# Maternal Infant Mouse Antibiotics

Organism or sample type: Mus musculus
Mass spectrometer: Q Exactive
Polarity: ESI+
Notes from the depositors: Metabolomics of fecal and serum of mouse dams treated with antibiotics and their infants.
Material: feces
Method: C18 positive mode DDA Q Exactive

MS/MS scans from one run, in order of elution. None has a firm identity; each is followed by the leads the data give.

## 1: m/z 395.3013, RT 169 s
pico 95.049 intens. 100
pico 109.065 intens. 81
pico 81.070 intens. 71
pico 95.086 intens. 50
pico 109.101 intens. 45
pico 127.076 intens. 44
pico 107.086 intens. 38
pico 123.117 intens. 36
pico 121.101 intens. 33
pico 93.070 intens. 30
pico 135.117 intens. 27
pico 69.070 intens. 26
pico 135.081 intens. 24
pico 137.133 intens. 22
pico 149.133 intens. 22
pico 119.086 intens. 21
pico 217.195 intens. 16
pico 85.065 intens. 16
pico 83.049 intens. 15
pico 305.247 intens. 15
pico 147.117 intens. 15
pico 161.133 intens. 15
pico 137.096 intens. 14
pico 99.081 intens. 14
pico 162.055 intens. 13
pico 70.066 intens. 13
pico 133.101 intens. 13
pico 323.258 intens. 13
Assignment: Small ions: 161.133 C12H17+, 149.133 C11H17+, 147.117 C11H15+, 137.133 C10H17+, 137.096 C9H13O+, 135.117 C10H15+, 135.081 C9H11O+, 133.101 C10H13+, 127.076 C7H11O2+, 123.117 C9H15+, 121.101 C9H13+, 119.086 C9H11+, 109.101 C8H13+, 109.065 C7H9O+, 107.086 C8H11+, 99.081 C6H11O+, 95.086 C7H11+, 95.049 C6H7O+, 93.070 C7H9+, 85.065 C5H9O+, 83.049 C5H7O+, 81.070 C6H9+, 70.066 C4H8N+, 69.070 C5H9+. No formula scored well. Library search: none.

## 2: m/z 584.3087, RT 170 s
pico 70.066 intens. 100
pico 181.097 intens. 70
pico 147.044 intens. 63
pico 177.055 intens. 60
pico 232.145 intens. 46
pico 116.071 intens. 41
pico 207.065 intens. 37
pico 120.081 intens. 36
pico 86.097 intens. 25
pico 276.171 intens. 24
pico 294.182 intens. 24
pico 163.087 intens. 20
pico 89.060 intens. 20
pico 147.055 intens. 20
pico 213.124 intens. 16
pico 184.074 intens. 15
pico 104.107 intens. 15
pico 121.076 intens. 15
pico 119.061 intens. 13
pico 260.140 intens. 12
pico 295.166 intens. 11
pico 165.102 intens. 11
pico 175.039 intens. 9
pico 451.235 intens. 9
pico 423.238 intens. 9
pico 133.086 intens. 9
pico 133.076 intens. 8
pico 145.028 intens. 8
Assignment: Small ions: 165.102 C9H13N2O+, 133.086 C6H13O3+, 133.076 C8H9N2+, 121.076 C7H9N2+, 120.081 C8H10N+, 119.061 C7H7N2+, 116.071 C5H10NO2+, 104.107 C5H14NO+, 89.060 C4H9O2+, 86.097 C5H12N+, 70.066 C4H8N+. Tentative formulas, best first: C30H42N5O7+ 0.26. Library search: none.

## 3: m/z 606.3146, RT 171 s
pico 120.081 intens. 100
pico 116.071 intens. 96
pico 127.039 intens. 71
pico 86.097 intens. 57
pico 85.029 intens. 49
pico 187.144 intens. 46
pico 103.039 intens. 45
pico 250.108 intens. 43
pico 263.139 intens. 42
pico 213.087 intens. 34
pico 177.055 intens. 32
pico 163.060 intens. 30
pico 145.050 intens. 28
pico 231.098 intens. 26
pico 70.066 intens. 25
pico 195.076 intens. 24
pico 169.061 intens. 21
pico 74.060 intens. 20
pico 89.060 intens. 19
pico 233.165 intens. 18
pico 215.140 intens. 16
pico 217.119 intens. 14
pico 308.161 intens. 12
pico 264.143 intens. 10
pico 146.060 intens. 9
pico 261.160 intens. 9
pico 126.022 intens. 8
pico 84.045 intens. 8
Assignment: Ion C29H44N5O9+, likely [M+H]+ of C29H43N5O9; structure open. A better scan would help confirm this. (p = 0.91).
Peaks: 308.161 C15H22N3O4+; 263.139 C14H19N2O3+; 261.160 C15H21N2O2+; 250.108 C13H16NO4+; 233.165 C14H21N2O+; 231.098 C9H15N2O5+; 217.119 C9H17N2O4+; 215.140 C10H19N2O3+; 213.087 C9H13N2O4+; 195.076 C9H11N2O3+; 187.144 C9H19N2O2+; 177.055 C10H9O3+; 169.061 C7H9N2O3+; 163.060 C6H11O5+; 146.060 C9H8NO+; 145.050 C6H9O4+; 127.039 C6H7O3+; 120.081 C8H10N+; 116.071 C5H10NO2+; 103.039 C4H7O3+; 89.060 C4H9O2+; 86.097 C5H12N+; 85.029 C4H5O2+; 84.045 C4H6NO+; 74.060 C3H8NO+; 70.066 C4H8N+
Possible structures for C29H43N5O9 [M+H]+ (probability): CC(C)CC(NC(=O)C(NC(=O)CCC(N)C(=O)O)C(C)O)C(=O)NC(Cc1ccccc1)C(=O)N1CCCC1C(=O)O (in silico), p=0.10; CC(C)CC(NC(=O)C(NC(=O)C(N)CCC(=O)O)C(C)O)C(=O)NC(Cc1ccccc1)C(=O)N1CCCC1C(=O)O (in silico), p=0.05; not listed, p=0.85

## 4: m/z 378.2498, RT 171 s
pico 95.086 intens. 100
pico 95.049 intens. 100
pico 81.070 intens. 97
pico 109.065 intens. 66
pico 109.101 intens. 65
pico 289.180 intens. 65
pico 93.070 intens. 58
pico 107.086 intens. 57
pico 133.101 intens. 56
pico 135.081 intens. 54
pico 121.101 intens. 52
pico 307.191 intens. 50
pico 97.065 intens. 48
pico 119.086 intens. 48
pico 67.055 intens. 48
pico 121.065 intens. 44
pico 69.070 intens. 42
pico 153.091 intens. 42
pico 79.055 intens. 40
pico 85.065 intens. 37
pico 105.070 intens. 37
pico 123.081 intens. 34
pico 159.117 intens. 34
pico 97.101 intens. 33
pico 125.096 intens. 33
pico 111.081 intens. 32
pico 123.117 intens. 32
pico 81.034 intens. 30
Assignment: Ion formula probably C18H36NO7+. (p = 0.83).
Peaks: 307.191 C18H27O4+ (loss of H9NO3); 289.180 C18H25O3+ (loss of H11NO4); 159.117 C12H15+; 153.091 C9H13O2+; 135.081 C9H11O+; 133.101 C10H13+; 125.096 C8H13O+; 123.117 C9H15+; 123.081 C8H11O+; 121.101 C9H13+; 121.065 C8H9O+; 119.086 C9H11+; 111.081 C7H11O+; 109.101 C8H13+; 109.065 C7H9O+; 107.086 C8H11+; 105.070 C8H9+; 97.101 C7H13+; 97.065 C6H9O+; 95.086 C7H11+; 95.049 C6H7O+; 93.070 C7H9+; 85.065 C5H9O+; 81.070 C6H9+; 81.034 C5H5O+; 79.055 C6H7+; 69.070 C5H9+; 67.055 C5H7+

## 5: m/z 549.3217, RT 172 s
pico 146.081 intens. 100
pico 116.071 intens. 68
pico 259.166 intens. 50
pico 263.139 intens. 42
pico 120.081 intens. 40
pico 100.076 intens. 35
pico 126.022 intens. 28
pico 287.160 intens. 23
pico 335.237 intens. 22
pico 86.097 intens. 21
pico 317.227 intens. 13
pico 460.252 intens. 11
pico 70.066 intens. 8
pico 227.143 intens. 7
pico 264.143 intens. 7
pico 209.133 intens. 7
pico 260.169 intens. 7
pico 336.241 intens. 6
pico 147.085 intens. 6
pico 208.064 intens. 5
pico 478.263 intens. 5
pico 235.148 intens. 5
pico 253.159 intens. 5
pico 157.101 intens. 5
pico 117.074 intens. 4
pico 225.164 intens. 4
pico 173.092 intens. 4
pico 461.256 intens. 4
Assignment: Ion formula probably C26H49N2O8S+. Another ion of the same compound would help confirm this. (p = 0.68).
Peaks: 478.263 C26H40NO5S+ (loss of H9NO3); 460.252 C26H38NO4S+ (loss of H11NO4); 317.227 C16H33N2O2S+; 287.160 C13H23N2O5+; 263.139 C14H19N2O3+; 259.166 C12H23N2O4+; 227.143 C16H19O+; 208.064 C7H14NO4S+; 157.101 C12H13+; 146.081 C6H12NO3+; 126.022 C2H8NO3S+; 120.081 C8H10N+; 116.071 C5H10NO2+; 100.076 C5H10NO+; 86.097 C5H12N+; 70.066 C4H8N+

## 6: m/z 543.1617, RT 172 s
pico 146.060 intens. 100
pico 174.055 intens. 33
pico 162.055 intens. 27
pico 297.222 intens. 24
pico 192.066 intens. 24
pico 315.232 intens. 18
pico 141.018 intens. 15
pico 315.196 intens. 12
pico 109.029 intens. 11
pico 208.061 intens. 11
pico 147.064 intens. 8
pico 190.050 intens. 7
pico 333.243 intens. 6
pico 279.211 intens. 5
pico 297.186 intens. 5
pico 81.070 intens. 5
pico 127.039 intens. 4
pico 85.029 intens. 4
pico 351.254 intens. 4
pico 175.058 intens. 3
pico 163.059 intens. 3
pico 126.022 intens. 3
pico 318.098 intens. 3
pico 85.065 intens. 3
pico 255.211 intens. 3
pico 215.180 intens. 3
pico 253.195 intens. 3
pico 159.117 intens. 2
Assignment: Small ions: 141.018 C6H5O4+, 109.029 C6H5O2+, 81.070 C6H9+. No formula scored well. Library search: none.

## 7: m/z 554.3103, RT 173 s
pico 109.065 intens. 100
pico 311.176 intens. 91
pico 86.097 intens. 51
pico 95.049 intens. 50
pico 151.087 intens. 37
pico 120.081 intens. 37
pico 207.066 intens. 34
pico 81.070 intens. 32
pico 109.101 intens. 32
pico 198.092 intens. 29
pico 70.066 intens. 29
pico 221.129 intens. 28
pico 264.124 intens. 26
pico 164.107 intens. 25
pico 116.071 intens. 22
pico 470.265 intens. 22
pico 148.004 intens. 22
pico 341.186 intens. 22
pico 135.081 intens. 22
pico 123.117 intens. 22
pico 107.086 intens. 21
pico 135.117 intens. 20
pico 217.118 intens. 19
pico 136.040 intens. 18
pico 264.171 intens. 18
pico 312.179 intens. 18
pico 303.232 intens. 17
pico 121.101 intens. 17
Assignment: Small ions: 164.107 C10H14NO+, 151.087 C8H11N2O+, 135.117 C10H15+, 135.081 C9H11O+, 123.117 C9H15+, 121.101 C9H13+, 120.081 C8H10N+, 116.071 C5H10NO2+, 109.101 C8H13+, 109.065 C7H9O+, 107.086 C8H11+, 95.049 C6H7O+, 86.097 C5H12N+, 81.070 C6H9+, 70.066 C4H8N+. No formula scored well. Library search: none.

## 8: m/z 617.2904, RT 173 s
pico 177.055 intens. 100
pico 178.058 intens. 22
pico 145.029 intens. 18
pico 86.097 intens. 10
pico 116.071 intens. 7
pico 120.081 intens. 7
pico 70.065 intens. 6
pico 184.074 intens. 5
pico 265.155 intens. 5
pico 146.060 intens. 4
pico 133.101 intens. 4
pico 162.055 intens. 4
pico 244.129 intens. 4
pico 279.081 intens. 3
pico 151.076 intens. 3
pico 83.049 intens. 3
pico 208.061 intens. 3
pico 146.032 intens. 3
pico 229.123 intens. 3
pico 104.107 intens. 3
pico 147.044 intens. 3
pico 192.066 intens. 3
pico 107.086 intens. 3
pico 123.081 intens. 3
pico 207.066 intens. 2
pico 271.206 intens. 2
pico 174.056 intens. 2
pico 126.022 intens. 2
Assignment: Small ions: 120.081 C8H10N+, 116.071 C5H10NO2+, 86.097 C5H12N+, 70.065 C4H8N+. No formula scored well. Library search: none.

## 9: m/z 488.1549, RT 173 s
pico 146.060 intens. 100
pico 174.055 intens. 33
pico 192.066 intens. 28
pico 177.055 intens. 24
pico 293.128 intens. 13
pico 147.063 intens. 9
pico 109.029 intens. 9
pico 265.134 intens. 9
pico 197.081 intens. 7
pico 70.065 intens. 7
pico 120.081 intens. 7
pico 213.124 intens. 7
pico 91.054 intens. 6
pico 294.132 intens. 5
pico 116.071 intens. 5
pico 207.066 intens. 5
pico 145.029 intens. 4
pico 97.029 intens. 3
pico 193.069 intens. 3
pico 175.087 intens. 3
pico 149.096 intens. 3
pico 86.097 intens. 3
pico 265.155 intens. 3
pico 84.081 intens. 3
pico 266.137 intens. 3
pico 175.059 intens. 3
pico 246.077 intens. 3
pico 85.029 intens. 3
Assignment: Ion C24H26NO10+, likely [M+H]+ of C24H25NO10; structure open. (p = 0.87).
Peaks: 207.066 C11H11O4+; 197.081 C10H13O4+; 192.066 C10H10NO3+; 177.055 C10H9O3+; 174.055 C10H8NO2+; 146.060 C9H8NO+; 120.081 C8H10N+; 116.071 C5H10NO2+; 109.029 C6H5O2+; 91.054 C7H7+; 70.065 C4H8N+

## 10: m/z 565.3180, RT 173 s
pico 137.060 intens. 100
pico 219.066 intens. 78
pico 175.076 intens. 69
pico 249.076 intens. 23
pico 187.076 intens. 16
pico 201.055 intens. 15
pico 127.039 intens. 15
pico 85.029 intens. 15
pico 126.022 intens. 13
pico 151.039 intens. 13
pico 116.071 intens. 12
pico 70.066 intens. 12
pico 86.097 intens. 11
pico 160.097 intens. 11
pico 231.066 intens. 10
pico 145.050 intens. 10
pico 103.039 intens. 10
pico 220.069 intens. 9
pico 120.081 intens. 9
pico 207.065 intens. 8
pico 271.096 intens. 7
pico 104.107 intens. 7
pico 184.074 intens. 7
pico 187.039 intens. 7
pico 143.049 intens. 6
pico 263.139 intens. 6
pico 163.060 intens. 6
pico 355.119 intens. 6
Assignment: Small ions: 163.060 C6H11O5+, 160.097 C7H14NO3+, 145.050 C6H9O4+, 137.060 C8H9O2+, 127.039 C6H7O3+, 120.081 C8H10N+, 116.071 C5H10NO2+, 104.107 C5H14NO+, 103.039 C4H7O3+, 86.097 C5H12N+, 85.029 C4H5O2+, 70.066 C4H8N+. No formula scored well. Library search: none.

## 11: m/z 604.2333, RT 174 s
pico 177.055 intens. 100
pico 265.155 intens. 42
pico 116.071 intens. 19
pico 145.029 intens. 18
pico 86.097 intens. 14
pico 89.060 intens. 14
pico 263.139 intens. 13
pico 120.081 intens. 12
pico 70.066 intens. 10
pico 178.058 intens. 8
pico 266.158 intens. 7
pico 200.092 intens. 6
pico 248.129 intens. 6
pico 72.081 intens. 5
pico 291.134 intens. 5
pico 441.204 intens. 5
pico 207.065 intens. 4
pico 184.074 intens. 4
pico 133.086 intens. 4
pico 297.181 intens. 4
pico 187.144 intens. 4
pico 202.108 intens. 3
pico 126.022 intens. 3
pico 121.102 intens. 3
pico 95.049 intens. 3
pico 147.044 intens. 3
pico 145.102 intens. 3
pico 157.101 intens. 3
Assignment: Ion C29H38N3O9S+, likely [M+H]+ of C29H37N3O9S; structure open. (p = 0.84).
Peaks: 441.204 C24H29N2O6+; 291.134 C15H19N2O4+; 265.155 C14H21N2O3+; 263.139 C14H19N2O3+; 248.129 C14H18NO3+; 207.065 C11H11O4+; 200.092 C9H14NO4+; 177.055 C10H9O3+; 145.029 C9H5O2+; 120.081 C8H10N+; 116.071 C5H10NO2+; 89.060 C4H9O2+; 86.097 C5H12N+; 72.081 C4H10N+; 70.066 C4H8N+
Possible structures for C29H37N3O9S [M+H]+ (probability): COc1cc(C=CC(=O)NCCCCNC(=O)CC(SCC(NC(C)=O)C(=O)O)c2ccc(O)c(OC)c2)ccc1O (in silico), p=0.20; not listed, p=0.80

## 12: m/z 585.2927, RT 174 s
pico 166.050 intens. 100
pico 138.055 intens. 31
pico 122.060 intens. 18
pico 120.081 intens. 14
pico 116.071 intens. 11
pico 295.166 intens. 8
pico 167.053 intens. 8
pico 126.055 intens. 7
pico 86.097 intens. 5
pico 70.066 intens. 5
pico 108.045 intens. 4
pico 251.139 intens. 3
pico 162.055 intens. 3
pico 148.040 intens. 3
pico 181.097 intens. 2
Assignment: Ion formula probably C30H41N4O8+. Another ion of the same compound would help confirm this. (p = 0.80).
Peaks: 295.166 C15H23N2O4+; 166.050 C8H8NO3+; 138.055 C7H8NO2+; 126.055 C6H8NO2+; 122.060 C7H8NO+; 120.081 C8H10N+; 116.071 C5H10NO2+; 108.045 C6H6NO+; 86.097 C5H12N+; 70.066 C4H8N+

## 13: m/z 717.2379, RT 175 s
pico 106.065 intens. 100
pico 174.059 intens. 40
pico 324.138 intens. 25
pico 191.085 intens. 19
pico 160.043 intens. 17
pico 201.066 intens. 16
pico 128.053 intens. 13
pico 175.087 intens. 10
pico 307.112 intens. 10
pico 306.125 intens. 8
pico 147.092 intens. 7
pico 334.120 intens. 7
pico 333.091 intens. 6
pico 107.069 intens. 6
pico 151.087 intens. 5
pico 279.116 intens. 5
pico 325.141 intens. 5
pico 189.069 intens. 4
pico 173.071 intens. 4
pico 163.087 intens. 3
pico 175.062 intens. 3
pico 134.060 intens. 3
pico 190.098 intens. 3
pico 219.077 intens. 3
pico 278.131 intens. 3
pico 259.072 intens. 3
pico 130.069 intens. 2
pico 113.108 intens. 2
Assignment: Tentatively CC1(C)SC(CN(C(=O)O)C(=O)C(NC(=O)C(NC(=O)C(N)c2ccccc2)C2NC(C(=O)O)C(C)(C)S2)c2ccccc2)NC1C(=O)O or a related isomer (C32H40N6O9S2, [M+H]+). Likely class: Carboxylic acids and derivatives. (p = 0.51).
Peaks: 306.125 C18H16N3O2+; 279.116 C14H19N2O2S+; 175.087 C10H11N2O+; 174.059 C7H12NO2S+; 160.043 C6H10NO2S+; 151.087 C8H11N2O+; 147.092 C9H11N2+; 128.053 C6H10NS+; 106.065 C7H8N+
Possible structures for C32H40N6O9S2 [M+H]+ (probability): CC1(C)SC(CN(C(=O)O)C(=O)C(NC(=O)C(NC(=O)C(N)c2ccccc2)C2NC(C(=O)O)C(C)(C)S2)c2ccccc2)NC1C(=O)O, p=0.40; CC1(C)SC(C(NC(=O)C(NC(=O)C(NC(=O)C(N)c2ccccc2)C2NC(C(=O)O)C(C)(C)S2)c2ccccc2)C(=O)O)NC1C(=O)O, p=0.16; not listed, p=0.44

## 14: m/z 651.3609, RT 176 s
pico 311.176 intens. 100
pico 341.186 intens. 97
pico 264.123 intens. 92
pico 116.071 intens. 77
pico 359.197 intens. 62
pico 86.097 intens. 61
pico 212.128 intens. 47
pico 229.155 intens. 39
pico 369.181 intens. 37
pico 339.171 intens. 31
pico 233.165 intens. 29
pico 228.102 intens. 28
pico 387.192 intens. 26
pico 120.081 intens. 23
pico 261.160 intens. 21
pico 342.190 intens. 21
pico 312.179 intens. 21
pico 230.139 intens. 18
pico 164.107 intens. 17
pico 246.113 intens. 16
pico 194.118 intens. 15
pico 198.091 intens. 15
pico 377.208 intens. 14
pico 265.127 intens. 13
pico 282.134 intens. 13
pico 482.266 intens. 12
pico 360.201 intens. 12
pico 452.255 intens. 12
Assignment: Ion formula probably C32H51N4O10+. (p = 0.64).
Peaks: 482.266 C29H38O6+•; 452.255 C28H36O5+•; 387.192 C21H27N2O5+; 377.208 C20H29N2O5+; 369.181 C21H25N2O4+; 359.197 C20H27N2O4+; 341.186 C20H25N2O3+; 339.171 C20H23N2O3+; 311.176 C19H23N2O2+; 282.134 C14H20NO5+; 264.123 C14H18NO4+; 261.160 C15H21N2O2+; 246.113 C14H16NO3+; 233.165 C14H21N2O+; 230.139 C11H20NO4+; 229.155 C11H21N2O3+; 228.102 C14H14NO2+; 212.128 C11H18NO3+; 198.091 C13H12NO+; 194.118 C11H16NO2+; 164.107 C10H14NO+; 120.081 C8H10N+; 116.071 C5H10NO2+; 86.097 C5H12N+

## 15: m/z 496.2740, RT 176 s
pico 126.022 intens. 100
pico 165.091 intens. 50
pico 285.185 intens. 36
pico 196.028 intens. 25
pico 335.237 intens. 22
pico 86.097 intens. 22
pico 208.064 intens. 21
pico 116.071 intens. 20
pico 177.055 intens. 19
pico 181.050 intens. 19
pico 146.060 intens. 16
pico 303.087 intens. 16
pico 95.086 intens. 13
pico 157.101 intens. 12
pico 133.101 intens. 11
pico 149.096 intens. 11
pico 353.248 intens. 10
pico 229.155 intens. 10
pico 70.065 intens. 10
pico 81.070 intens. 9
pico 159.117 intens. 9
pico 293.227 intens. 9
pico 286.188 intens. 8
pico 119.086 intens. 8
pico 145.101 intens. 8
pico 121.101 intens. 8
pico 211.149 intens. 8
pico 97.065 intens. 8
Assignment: Tentatively CC(CCC(=O)NCCS(=O)(=O)O)C1CCC2C3C(O)CC4CC(=O)CCC4(C)C3CC(O)C12C or a related isomer (C26H43NO7S, [M+H-H2O]+). A better scan would help confirm this. (p = 0.61).
Peaks: 353.248 C24H33O2+; 335.237 C24H31O+; 293.227 C22H29+; 285.185 C19H25O2+; 211.149 C16H19+; 208.064 C7H14NO4S+; 196.028 C5H10NO5S+; 181.050 C9H9O4+; 177.055 C10H9O3+; 165.091 C10H13O2+; 159.117 C12H15+; 157.101 C12H13+; 149.096 C10H13O+; 146.060 C9H8NO+; 145.101 C11H13+; 133.101 C10H13+; 126.022 C2H8NO3S+; 121.101 C9H13+; 119.086 C9H11+; 116.071 C5H10NO2+; 97.065 C6H9O+; 95.086 C7H11+; 86.097 C5H12N+; 81.070 C6H9+; 70.065 C4H8N+
Possible structures (probability): CC(CCC(=O)NCCS(=O)(=O)O)C1CCC2C3CCC4CC(=O)CCC4(C)C3=CC(O)C12C as [M+H]+ (in silico), p=0.09; CC(CCC(=O)NCCS(=O)(=O)O)C1CCC2C3C(O)CC4CC(=O)CCC4(C)C3CC(O)C12C as [M+H-H2O]+, p=0.08; not listed, p=0.83

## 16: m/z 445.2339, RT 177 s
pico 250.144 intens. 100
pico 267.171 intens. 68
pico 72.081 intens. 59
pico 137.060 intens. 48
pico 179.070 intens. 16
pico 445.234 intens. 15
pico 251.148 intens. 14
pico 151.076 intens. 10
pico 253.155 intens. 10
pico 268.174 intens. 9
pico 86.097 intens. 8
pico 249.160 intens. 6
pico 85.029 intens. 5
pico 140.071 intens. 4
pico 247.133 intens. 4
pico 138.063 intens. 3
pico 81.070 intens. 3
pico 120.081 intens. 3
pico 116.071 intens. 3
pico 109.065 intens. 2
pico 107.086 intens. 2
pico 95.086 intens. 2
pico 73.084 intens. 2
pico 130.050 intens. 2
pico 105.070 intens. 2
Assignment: Tentatively JBIR-94, COc1cc(CCC(=O)NCCCCNC(=O)CCc2ccc(O)c(OC)c2)ccc1O (C24H32N2O6, [M+H]+). Likely class: Phenols. (p = 0.68).
Peaks: 445.234 precursor; 267.171 C14H23N2O3+; 253.155 C13H21N2O3+; 250.144 C14H20NO3+; 249.160 C14H21N2O2+; 179.070 C10H11O3+; 151.076 C9H11O2+; 137.060 C8H9O2+; 86.097 C5H12N+; 85.029 C4H5O2+; 72.081 C4H10N+
Possible structures for C24H32N2O6 [M+H]+ (probability): JBIR-94, COc1cc(CCC(=O)NCCCCNC(=O)CCc2ccc(O)c(OC)c2)ccc1O, p=0.68; not listed, p=0.32

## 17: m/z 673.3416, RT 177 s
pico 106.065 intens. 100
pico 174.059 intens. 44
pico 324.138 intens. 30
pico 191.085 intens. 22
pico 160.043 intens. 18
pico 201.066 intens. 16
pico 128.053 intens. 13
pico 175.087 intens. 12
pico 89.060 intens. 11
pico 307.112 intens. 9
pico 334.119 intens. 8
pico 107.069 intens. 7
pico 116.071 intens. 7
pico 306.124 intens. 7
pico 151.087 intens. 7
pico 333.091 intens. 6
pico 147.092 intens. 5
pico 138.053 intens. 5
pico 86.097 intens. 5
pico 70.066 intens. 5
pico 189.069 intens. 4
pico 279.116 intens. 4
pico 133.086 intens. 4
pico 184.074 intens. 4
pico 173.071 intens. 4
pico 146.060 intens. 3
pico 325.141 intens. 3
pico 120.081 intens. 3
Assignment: Ion formula probably C32H50N4NaO10+. Another ion of the same compound would help confirm this. (p = 0.65).
Peaks: 334.119 C19H16N3O3+; 306.124 C18H16N3O2+; 201.066 C11H9N2O2+; 191.085 C15H11+; 175.087 C10H11N2O+; 151.087 C8H11N2O+; 147.092 C9H11N2+; 138.053 C5H9NNaO2+; 116.071 C5H10NO2+; 106.065 C7H8N+; 89.060 C4H9O2+; 86.097 C5H12N+; 70.066 C4H8N+

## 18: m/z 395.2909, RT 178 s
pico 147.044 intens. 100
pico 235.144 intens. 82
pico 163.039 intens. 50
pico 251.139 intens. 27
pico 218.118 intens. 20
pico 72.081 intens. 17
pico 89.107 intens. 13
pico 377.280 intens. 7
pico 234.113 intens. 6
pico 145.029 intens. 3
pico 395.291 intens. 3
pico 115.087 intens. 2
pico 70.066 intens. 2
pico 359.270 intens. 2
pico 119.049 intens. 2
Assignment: Ion formula probably C22H39N2O4+. (p = 0.70).
Peaks: 395.291 precursor; 377.280 C22H37N2O3+ (loss of H2O); 251.139 C13H19N2O3+; 235.144 C13H19N2O2+; 163.039 C9H7O3+; 147.044 C9H7O2+; 89.107 C4H13N2+; 72.081 C4H10N+

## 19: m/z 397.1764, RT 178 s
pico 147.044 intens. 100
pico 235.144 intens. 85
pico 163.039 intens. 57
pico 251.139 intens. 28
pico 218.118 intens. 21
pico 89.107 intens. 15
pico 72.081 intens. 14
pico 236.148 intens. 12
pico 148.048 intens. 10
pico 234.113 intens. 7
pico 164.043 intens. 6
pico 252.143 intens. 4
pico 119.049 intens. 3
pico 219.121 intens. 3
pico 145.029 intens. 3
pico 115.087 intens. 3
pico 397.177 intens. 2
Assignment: [M+H]+ of C22H24N2O5, probably O=C(C=Cc1ccc(O)cc1)NCCCCNC(=O)C=Cc1ccc(O)c(O)c1. Likely class: Cinnamic acids and derivatives. (p = 0.75).
Peaks: 397.177 precursor; 251.139 C13H19N2O3+ from *NCCCCNC(=O)C=Cc1ccc(O)c(O)c1; 235.144 C13H19N2O2+ from *NCCCCNC(=O)C=Cc1ccc(O)cc1; 234.113 C13H16NO3+ from *CCCCNC(=O)C=Cc1ccc(O)c(O)c1; 218.118 C13H16NO2+ from *CCCCNC(=O)C=Cc1ccc(O)cc1; 163.039 C9H7O3+ caffeoyl acylium; 147.044 C9H7O2+ coumaroyl acylium; 89.107 C4H13N2+; 72.081 C4H10N+
Possible structures for C22H24N2O5 [M+H]+ (probability): O=C(C=Cc1ccc(O)cc1)NCCCCNC(=O)C=Cc1ccc(O)c(O)c1, p=0.75; not listed, p=0.25
